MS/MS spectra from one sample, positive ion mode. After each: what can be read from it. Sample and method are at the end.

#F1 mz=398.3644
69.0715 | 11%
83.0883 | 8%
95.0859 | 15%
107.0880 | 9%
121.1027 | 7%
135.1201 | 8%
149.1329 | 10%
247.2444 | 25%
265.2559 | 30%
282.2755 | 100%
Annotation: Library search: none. No confident formula. Small ions: 149.1329 C11H17+, 121.1027 C9H13+, 95.0859 C7H11+, 69.0715 C5H9+. Eluted at 535 s.

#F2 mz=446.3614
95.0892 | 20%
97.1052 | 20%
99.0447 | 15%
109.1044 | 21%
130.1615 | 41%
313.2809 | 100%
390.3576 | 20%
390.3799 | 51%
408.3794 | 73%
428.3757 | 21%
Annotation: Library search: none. No confident formula. Eluted at 535 s.

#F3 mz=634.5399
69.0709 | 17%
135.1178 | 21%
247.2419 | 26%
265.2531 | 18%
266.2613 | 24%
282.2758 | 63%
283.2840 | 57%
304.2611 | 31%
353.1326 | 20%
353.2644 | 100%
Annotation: Ion formula probably C39H72NO5+. Much of the strong signal is not assigned to this ion. Eluted at 536 s.

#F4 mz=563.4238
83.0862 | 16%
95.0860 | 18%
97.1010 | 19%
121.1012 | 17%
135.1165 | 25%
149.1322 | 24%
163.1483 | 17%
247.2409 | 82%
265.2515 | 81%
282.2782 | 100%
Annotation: Ion formula probably C32H60NaO6+. This ion alone may not settle the call. Estimated probability 0.59. Eluted at 536 s.
Peak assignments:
  m/z 83.0862 C6H11+
  m/z 95.0860 C7H11+
  m/z 97.1010 C7H13+
  m/z 121.1012 C9H13+
  m/z 135.1165 C10H15+
  m/z 149.1322 C11H17+
  m/z 163.1483 C12H19+

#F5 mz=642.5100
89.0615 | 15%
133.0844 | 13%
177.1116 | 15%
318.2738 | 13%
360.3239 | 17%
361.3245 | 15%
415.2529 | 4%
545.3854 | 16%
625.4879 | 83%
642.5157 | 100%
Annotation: C33H72NO10+; most likely C33H68O10 as [M+NH4]+. No structure assigned. A better scan would help confirm this. Estimated probability 0.73. Eluted at 537 s.
Structure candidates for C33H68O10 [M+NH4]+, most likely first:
  CCCCCCCCCCCCCCCOCCOCCOCCOCCOCCOCCOCCOCCOCCO, p=0.29
  CCCCCCCCCCCCCOCC(CC)OCCOCCOCCOCCOCCOCCOCCOCCO, p=0.06
  none of these, p=0.65
Peak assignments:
  m/z 177.1116 C8H17O4+
  m/z 415.2529 C18H39O10+
  m/z 625.4879 C33H69O10+ loss of NH3
  m/z 642.5157 precursor

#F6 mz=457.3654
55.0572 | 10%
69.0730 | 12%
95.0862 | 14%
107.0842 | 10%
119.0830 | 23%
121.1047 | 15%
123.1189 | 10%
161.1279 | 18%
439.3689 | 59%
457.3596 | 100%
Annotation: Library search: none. No confident formula. Small ions: 95.0862 C7H11+. Eluted at 537 s.

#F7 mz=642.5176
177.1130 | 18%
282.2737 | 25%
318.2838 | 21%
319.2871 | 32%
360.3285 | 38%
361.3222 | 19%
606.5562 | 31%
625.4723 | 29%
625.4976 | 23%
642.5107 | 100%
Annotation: Ion formula probably C33H72NO10+. A better scan would help confirm this. Eluted at 538 s.

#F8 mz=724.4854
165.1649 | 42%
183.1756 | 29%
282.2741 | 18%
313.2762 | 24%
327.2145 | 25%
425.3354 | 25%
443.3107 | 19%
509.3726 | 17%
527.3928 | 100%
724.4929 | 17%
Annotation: C36H70NO13+; most likely C36H66O13 as [M+NH4]+. No structure assigned. Estimated probability 0.80. Eluted at 539 s.
Structure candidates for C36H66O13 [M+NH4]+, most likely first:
  CCCCCCCCCCCC(=O)OCC1OC(COC(=O)CCCCCCCCCCC)(OC2OC(CO)C(O)C(O)C2O)C(O)C1O, p=0.10
  CCCCCCCCCCCC(=O)OCC1(OC2OC(CO)C(O)C(O)C2O)OC(CO)C(O)C1OC(=O)CCCCCCCCCCC, p=0.09
  CCCCCCCCCCCC(=O)OCC1OC(OC2(CO)OC(CO)C(O)C2OC(=O)CCCCCCCCCCC)C(O)C(O)C1O, p=0.07
  CCCCCCCCCCCC(=O)OC(C(=O)CCCCCCCCCCC)C1(OC2OC(CO)C(O)C(O)C2O)OC(CO)C(O)C1O, p=0.05
  none of these, p=0.69
Peak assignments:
  m/z 165.1649 C12H21+
  m/z 183.1756 C12H23O+
  m/z 313.2762 C19H37O3+
  m/z 509.3726 C26H53O9+
  m/z 527.3928 C30H55O7+
  m/z 724.4929 precursor

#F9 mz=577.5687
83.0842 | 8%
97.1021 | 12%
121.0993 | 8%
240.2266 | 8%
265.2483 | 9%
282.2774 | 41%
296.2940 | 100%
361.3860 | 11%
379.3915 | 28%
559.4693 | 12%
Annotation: Ion formula probably C37H73N2O2+. Estimated probability 0.54. Eluted at 539 s.
Peak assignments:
  m/z 83.0842 C6H11+
  m/z 97.1021 C7H13+
  m/z 282.2774 C18H36NO+
  m/z 296.2940 C19H38NO+
  m/z 361.3860 C26H49+
  m/z 379.3915 C26H51O+

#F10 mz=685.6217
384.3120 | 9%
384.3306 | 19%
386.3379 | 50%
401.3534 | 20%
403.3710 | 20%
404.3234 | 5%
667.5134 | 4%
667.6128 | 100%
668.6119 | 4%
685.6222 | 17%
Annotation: C44H81N2O3+; most likely C44H80N2O3 as [M+H]+. No structure assigned. Likely class: Fatty Acyls. Estimated probability 0.86. Eluted at 539 s.
Structure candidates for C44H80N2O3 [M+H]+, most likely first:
  CCCCCCCCCCCCCCCCCC(=O)NCc1cccc(CNC(=O)CCCCCCCCCCC(O)CCCCCC)c1, p=0.16
  CCCCCCCCCCCCCCCCCC(=O)NCc1cccc(CNC(=O)CCCCCCCCCCCCCCCCCO)c1 (in silico), p=0.03
  none of these, p=0.81
Peak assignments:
  m/z 384.3306 C26H42NO+
  m/z 401.3534 C26H45N2O+
  m/z 403.3710 C26H47N2O+
  m/z 667.6128 C44H79N2O2+ loss of H2O
  m/z 685.6222 precursor

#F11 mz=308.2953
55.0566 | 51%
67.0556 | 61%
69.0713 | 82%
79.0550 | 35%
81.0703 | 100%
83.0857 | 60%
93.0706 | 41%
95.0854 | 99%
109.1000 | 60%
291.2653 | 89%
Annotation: C20H38NO+; most likely C20H37NO as [M+H]+. No structure assigned. Estimated probability 0.86. Eluted at 540 s.
Peak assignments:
  m/z 67.0556 C5H7+
  m/z 69.0713 C5H9+
  m/z 79.0550 C6H7+
  m/z 81.0703 C6H9+
  m/z 83.0857 C6H11+
  m/z 93.0706 C7H9+
  m/z 95.0854 C7H11+
  m/z 109.1000 C8H13+

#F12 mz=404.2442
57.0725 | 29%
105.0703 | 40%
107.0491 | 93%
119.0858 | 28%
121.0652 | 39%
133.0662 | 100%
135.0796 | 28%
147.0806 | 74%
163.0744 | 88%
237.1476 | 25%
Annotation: C23H34NO5+; most likely C23H33NO5 as [M+H]+. No structure assigned. Estimated probability 0.87. Eluted at 540 s.
Peak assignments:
  m/z 105.0703 C8H9+
  m/z 107.0491 C7H7O+
  m/z 119.0858 C9H11+
  m/z 121.0652 C8H9O+
  m/z 133.0662 C9H9O+
  m/z 135.0796 C9H11O+
  m/z 147.0806 C10H11O+
  m/z 163.0744 C10H11O2+
  m/z 237.1476 C14H21O3+

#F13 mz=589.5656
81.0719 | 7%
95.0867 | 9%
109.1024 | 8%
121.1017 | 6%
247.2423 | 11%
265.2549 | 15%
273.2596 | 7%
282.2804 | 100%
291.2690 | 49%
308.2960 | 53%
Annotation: Ion formula probably C38H73N2O2+. Estimated probability 0.71. Eluted at 540 s.
Peak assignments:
  m/z 95.0867 C7H11+
  m/z 109.1024 C8H13+
  m/z 121.1017 C9H13+
  m/z 247.2423 C18H31+
  m/z 265.2549 C18H33O+
  m/z 273.2596 C20H33+
  m/z 282.2804 C18H36NO+
  m/z 291.2690 C20H35O+
  m/z 308.2960 C20H38NO+

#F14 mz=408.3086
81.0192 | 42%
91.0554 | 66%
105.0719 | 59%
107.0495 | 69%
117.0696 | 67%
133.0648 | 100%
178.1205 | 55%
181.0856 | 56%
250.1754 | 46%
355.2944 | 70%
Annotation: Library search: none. No confident formula. Small ions: 91.0554 C7H7+. Eluted at 540 s.

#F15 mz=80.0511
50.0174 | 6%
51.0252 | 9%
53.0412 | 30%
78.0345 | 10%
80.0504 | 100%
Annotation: Ion formula C5H6N+; adduct and structure open. Eluted at 541 s.

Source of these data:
Source given for the study: unidentified soil organisms
Acquired on: TripleTOF 5600
Study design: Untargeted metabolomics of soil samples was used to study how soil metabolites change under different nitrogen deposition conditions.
Material: soil
Method: positive mode, TripleTOF 5600
Data set: Nitrogen deposition soil samples
